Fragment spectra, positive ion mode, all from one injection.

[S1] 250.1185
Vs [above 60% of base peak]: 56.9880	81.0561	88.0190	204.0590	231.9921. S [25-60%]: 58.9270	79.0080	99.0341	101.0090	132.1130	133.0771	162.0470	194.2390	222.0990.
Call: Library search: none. Formula: undetermined. Observed at 3196 s.

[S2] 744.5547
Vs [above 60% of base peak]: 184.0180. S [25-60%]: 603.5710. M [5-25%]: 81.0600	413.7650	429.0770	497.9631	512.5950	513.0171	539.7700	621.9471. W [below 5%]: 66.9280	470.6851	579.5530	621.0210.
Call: Tentative composition C41H79NO8P+. A better scan would help confirm this. Much of the strong signal is not assigned to this ion. Observed at 3196 s.

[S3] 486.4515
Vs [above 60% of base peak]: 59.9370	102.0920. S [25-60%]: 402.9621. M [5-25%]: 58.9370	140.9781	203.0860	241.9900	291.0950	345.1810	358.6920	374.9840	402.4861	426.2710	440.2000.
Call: Tentative composition C29H60NO4+. Much of the strong signal is not assigned to this ion. Observed at 3196 s.

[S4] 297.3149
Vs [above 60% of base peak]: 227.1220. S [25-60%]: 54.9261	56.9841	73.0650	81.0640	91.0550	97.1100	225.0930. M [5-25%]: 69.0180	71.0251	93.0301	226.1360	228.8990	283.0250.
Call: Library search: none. Formula: undetermined. Observed at 3197 s.

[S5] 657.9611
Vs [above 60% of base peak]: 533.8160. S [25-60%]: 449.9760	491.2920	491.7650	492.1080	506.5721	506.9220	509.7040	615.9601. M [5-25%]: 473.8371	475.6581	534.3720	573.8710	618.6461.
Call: Reads as inorganic or metal-containing ion. Estimated probability 0.65. Observed at 3197 s.

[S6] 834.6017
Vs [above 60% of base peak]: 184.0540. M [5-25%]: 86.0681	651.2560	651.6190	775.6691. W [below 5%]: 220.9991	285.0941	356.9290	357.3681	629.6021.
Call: Composition C48H85NO8P+; not identified further. A better scan would help confirm this. Much of the strong signal is not assigned to this ion. Observed at 3200 s.

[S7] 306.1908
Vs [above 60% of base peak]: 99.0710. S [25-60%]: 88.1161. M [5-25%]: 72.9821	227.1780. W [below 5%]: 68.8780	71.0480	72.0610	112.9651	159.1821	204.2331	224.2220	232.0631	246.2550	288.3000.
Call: Tentative composition C14H28NO6+. A better scan would help confirm this. Much of the strong signal is not assigned to this ion. Observed at 3205 s.

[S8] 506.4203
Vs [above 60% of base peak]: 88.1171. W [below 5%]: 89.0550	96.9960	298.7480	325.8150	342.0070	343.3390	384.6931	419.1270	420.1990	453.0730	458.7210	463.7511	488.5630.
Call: Tentative composition C31H56NO4+. A better scan would help confirm this. Much of the strong signal is not assigned to this ion. Observed at 3205 s.

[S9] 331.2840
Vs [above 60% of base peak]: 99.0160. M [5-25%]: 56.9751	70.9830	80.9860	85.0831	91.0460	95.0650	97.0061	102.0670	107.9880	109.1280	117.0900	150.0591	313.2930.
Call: Tentative composition C19H39O4+. A better scan would help confirm this. Much of the strong signal is not assigned to this ion. Observed at 3205 s.

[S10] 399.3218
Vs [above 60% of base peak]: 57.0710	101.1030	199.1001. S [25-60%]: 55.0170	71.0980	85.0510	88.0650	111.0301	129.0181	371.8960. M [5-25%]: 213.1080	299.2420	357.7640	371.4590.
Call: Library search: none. Formula: undetermined. Observed at 3207 s.

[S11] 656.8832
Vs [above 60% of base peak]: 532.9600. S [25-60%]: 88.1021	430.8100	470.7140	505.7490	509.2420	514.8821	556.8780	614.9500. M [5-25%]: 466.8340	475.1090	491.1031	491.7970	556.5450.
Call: Reads as inorganic or metal-containing ion. Estimated probability 0.65. Observed at 3208 s.

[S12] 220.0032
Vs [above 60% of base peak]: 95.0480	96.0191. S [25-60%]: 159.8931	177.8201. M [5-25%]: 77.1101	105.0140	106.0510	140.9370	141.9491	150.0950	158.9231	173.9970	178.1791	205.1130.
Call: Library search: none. Formula: undetermined. Precursor loses CH2O2 to 173.9970. Observed at 3210 s.

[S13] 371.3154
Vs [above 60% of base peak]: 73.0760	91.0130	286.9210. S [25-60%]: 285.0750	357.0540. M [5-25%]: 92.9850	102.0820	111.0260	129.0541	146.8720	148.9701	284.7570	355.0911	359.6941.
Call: Tentative composition C22H43O4+. Another ion of the same compound would help confirm this. Much of the strong signal is not assigned to this ion. Observed at 3210 s.

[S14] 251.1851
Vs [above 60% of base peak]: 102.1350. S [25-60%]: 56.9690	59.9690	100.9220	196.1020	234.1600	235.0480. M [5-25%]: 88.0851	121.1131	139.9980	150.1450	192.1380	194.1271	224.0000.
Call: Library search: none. Formula: undetermined. Observed at 3212 s.

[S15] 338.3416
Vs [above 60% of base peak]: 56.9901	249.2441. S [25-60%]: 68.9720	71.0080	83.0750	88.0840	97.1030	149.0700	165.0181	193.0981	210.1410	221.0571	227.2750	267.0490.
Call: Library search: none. Formula: undetermined. Observed at 3212 s.

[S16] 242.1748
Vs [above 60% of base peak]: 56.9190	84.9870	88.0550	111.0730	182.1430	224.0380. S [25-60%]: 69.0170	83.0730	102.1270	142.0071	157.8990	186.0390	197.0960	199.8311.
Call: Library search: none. Formula: undetermined. Observed at 3212 s.

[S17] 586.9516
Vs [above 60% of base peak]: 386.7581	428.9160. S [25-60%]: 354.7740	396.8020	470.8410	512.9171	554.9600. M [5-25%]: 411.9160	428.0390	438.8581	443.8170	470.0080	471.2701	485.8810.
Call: Reads as inorganic or metal-containing ion. Estimated probability 0.65. Observed at 3214 s.

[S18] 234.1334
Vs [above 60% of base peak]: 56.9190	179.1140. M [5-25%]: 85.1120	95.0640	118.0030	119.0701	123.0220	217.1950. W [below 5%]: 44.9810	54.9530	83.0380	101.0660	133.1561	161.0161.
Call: Tentative composition C10H20NO5+. Much of the strong signal is not assigned to this ion. Observed at 3214 s.

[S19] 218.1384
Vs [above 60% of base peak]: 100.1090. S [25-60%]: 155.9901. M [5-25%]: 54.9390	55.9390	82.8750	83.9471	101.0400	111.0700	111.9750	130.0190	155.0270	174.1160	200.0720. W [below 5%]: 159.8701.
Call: Tentative composition C10H20NO4+. Much of the strong signal is not assigned to this ion. Observed at 3215 s.

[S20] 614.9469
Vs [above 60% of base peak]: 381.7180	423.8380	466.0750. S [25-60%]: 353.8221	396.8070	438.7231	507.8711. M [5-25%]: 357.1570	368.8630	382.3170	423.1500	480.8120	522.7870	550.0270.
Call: Reads as inorganic or metal-containing ion. Estimated probability 0.65. Observed at 3217 s.

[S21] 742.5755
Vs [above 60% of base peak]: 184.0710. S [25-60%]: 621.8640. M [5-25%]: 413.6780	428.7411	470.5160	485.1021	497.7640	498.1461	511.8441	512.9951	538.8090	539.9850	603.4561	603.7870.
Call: Tentative composition C42H81NO7P+. Much of the strong signal is not assigned to this ion. Observed at 3219 s.

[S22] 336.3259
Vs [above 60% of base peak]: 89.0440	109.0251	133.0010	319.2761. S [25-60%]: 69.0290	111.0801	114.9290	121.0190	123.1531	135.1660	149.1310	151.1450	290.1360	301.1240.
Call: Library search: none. Formula: undetermined. Observed at 3219 s.

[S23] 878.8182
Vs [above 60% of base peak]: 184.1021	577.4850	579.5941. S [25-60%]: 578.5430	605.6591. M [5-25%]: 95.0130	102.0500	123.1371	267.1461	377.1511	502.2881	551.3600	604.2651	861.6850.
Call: Tentative composition C55H108NO6+. Much of the strong signal is not assigned to this ion. Observed at 3219 s.

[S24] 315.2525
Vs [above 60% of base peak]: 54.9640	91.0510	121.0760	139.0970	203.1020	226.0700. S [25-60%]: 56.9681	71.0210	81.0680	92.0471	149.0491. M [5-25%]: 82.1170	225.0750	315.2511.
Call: Tentative composition C18H35O4+. A better scan would help confirm this. Much of the strong signal is not assigned to this ion. Observed at 3219 s.

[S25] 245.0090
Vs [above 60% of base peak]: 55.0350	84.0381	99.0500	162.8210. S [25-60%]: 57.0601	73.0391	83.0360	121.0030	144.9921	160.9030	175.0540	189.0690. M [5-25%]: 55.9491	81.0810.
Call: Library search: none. Formula: undetermined. Observed at 3219 s.

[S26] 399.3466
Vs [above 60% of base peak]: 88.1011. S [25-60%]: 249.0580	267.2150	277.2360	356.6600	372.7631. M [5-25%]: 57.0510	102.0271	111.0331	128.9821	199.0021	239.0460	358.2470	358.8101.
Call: Tentative composition C24H47O4+. Much of the strong signal is not assigned to this ion. Observed at 3219 s.

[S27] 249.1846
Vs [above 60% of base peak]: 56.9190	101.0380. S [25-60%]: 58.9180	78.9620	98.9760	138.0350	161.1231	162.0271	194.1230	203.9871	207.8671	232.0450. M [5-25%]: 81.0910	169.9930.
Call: Tentative composition C16H25O2+. Much of the strong signal is not assigned to this ion. Observed at 3219 s.

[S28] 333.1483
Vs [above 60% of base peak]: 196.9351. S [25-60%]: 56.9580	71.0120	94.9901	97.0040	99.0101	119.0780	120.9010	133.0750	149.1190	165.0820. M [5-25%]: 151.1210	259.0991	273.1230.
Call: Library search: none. Formula: undetermined. Observed at 3220 s.

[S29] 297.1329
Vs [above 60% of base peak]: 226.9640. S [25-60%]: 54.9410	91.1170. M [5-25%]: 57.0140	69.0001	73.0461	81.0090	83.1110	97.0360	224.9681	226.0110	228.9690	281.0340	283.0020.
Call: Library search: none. Formula: undetermined. Observed at 3222 s.

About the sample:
Organism or sample type: Homo sapiens
Instrument: Orbitrap Eclipse
Preparation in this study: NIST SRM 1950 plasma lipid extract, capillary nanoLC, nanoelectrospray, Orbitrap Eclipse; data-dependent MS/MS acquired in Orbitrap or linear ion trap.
Sample: method: MS/MS in quadrupole linear ion trap; material: plasma (NIST SRM 1950 reference material)
Data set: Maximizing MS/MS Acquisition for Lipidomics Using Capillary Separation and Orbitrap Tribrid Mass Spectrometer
Tags: lipidomics, nanoLC, tribrid instrument
MassIVE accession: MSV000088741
